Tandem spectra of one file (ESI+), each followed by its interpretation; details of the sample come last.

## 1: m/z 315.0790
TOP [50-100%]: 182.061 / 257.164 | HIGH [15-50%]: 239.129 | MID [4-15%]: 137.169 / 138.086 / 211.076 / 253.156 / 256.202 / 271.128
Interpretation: Best ion formula, uncertain: C10H16N2NaO8+. This scan alone may not settle the call. Much of the strong signal is not assigned to this ion. Retention 3.4 min.

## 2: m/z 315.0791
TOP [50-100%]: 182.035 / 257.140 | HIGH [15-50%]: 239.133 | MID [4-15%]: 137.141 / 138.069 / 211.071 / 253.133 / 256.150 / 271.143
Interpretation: Best ion formula, uncertain: C10H16N2NaO8+. This scan alone may not settle the call. Much of the strong signal is not assigned to this ion. Retention 3.5 min.

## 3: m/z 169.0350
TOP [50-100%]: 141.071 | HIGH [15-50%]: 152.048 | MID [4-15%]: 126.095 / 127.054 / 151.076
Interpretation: The ion is C5H5N4O3+. This scan alone may not settle the call. Much of the strong signal is not assigned to this ion. Retention 3.5 min.

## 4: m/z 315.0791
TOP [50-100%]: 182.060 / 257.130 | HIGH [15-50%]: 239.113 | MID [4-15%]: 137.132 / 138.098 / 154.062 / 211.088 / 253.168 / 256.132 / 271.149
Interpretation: Best ion formula, uncertain: C10H16N2NaO8+. This scan alone may not settle the call. Much of the strong signal is not assigned to this ion. Retention 3.5 min.

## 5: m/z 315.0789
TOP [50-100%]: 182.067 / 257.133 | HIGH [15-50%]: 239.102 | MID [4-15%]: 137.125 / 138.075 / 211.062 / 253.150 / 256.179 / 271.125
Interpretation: Best ion formula, uncertain: C10H16N2NaO8+. This scan alone may not settle the call. Much of the strong signal is not assigned to this ion. Retention 3.5 min.

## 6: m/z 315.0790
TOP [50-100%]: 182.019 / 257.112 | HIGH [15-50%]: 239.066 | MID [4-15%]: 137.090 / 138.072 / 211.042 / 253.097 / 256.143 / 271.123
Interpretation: Best ion formula, uncertain: C10H16N2NaO8+. This scan alone may not settle the call. Much of the strong signal is not assigned to this ion. Retention 3.5 min.

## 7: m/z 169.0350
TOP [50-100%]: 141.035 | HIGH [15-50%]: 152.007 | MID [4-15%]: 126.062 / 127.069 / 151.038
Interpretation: Best ion formula, uncertain: C5H5N4O3+. This scan alone may not settle the call. Much of the strong signal is not assigned to this ion. Retention 3.5 min.

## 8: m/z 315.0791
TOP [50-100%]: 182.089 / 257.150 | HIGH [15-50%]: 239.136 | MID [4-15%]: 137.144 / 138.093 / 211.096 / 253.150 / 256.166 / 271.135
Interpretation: Best ion formula, uncertain: C10H16N2NaO8+. This scan alone may not settle the call. Much of the strong signal is not assigned to this ion. Retention 3.5 min.

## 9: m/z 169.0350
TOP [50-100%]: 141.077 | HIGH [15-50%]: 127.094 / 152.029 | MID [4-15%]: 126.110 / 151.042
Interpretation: Best ion formula, uncertain: C5H5N4O3+. This scan alone may not settle the call. Much of the strong signal is not assigned to this ion. Retention 3.5 min.

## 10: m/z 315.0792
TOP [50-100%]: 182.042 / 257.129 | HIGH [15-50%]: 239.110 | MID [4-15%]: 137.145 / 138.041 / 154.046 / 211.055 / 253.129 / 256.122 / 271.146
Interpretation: Fragments: 182.042 C6H9NNaO4+, 138.041 C3H8NO5+. Best ion formula, uncertain: C10H16N2NaO8+. Much of the strong signal is not assigned to this ion. Retention 3.5 min.

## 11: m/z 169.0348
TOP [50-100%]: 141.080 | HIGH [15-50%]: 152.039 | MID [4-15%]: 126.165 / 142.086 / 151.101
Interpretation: The ion is C5H5N4O3+. This scan alone may not settle the call. Much of the strong signal is not assigned to this ion. Retention 3.5 min.

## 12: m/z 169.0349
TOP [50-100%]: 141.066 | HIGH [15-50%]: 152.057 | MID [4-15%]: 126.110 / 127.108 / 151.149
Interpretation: The ion is C5H5N4O3+. This scan alone may not settle the call. Much of the strong signal is not assigned to this ion. Retention 3.6 min.

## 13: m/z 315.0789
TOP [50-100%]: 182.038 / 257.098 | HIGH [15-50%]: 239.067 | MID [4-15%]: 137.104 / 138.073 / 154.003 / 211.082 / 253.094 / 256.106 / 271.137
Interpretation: Best ion formula, uncertain: C10H16N2NaO8+. This scan alone may not settle the call. Much of the strong signal is not assigned to this ion. Retention 3.6 min.

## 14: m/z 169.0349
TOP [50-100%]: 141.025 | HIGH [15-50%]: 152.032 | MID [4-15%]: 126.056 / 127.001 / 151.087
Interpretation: Best ion formula, uncertain: C5H5N4O3+. This scan alone may not settle the call. Much of the strong signal is not assigned to this ion. Retention 3.6 min.

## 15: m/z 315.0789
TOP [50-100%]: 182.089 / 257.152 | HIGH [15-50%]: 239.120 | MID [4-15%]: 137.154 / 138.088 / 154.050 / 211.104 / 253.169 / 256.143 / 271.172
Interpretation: The ion is C10H16N2NaO8+. This scan alone may not settle the call. Much of the strong signal is not assigned to this ion. Retention 3.6 min.

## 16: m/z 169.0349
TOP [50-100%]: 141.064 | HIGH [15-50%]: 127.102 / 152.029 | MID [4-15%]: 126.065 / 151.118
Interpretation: Best ion formula, uncertain: C5H5N4O3+. This scan alone may not settle the call. Much of the strong signal is not assigned to this ion. Retention 3.6 min.

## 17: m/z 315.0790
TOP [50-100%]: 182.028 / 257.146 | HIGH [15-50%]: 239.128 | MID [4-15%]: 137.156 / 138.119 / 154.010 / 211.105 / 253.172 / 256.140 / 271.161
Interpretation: The ion is C10H16N2NaO8+. This scan alone may not settle the call. Much of the strong signal is not assigned to this ion. Retention 3.6 min.

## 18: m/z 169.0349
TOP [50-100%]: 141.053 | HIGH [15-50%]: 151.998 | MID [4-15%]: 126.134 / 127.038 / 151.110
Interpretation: Best ion formula, uncertain: C5H5N4O3+. This scan alone may not settle the call. Much of the strong signal is not assigned to this ion. Retention 3.6 min.

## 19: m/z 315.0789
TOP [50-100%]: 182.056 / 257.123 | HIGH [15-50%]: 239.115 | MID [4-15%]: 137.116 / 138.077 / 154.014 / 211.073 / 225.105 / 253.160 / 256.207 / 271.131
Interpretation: Best ion formula, uncertain: C10H16N2NaO8+. This scan alone may not settle the call. Much of the strong signal is not assigned to this ion. Retention 3.6 min.

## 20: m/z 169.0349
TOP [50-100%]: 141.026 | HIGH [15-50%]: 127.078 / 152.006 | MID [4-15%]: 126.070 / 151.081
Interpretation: Best ion formula, uncertain: C5H5N4O3+. This scan alone may not settle the call. Much of the strong signal is not assigned to this ion. Retention 3.6 min.

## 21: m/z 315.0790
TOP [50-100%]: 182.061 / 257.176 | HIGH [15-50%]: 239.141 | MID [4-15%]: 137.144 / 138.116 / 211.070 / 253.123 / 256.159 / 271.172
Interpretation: Best ion formula, uncertain: C10H16N2NaO8+. This scan alone may not settle the call. Much of the strong signal is not assigned to this ion. Retention 3.6 min.

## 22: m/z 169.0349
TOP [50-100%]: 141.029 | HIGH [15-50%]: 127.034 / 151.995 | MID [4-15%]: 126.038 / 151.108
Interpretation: Best ion formula, uncertain: C5H5N4O3+. This scan alone may not settle the call. Retention 3.6 min.

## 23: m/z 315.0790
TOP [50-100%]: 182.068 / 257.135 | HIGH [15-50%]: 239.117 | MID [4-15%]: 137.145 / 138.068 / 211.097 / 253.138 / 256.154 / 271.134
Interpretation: Best ion formula, uncertain: C10H16N2NaO8+. This scan alone may not settle the call. Much of the strong signal is not assigned to this ion. Retention 3.6 min.

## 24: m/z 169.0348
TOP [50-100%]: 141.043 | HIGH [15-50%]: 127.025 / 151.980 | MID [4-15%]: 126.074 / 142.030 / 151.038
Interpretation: Mass differences fit C2H2O to 127.025. Best ion formula, uncertain: C5H5N4O3+. Retention 3.7 min.

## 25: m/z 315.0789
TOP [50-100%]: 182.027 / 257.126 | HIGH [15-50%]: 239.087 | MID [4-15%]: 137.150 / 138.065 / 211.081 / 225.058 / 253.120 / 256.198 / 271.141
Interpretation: Best ion formula, uncertain: C10H16N2NaO8+. This scan alone may not settle the call. Much of the strong signal is not assigned to this ion. Retention 3.7 min.

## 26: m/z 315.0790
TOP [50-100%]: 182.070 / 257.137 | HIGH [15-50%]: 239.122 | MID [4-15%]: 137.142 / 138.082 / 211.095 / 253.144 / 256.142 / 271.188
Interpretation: Best ion formula, uncertain: C10H16N2NaO8+. This scan alone may not settle the call. Much of the strong signal is not assigned to this ion. Retention 3.7 min.

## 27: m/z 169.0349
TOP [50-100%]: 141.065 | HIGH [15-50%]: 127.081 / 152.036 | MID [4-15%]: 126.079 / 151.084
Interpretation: The ion is C5H5N4O3+. This scan alone may not settle the call. Much of the strong signal is not assigned to this ion. Retention 3.7 min.

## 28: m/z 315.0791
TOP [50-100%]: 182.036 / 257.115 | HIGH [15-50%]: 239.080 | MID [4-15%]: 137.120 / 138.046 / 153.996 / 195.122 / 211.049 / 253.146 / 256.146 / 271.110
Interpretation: Best ion formula, uncertain: C10H16N2NaO8+. This scan alone may not settle the call. Much of the strong signal is not assigned to this ion. Retention 3.7 min.

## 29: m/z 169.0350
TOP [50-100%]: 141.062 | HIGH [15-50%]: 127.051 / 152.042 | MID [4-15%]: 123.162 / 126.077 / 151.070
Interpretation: The ion is C5H5N4O3+. This scan alone may not settle the call. Much of the strong signal is not assigned to this ion. Retention 3.7 min.

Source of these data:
Organism: Homo sapiens
Instrument: LTQ Orbitrap Velos (Thermo Scientific)
Run details: material: maternal plasma
Data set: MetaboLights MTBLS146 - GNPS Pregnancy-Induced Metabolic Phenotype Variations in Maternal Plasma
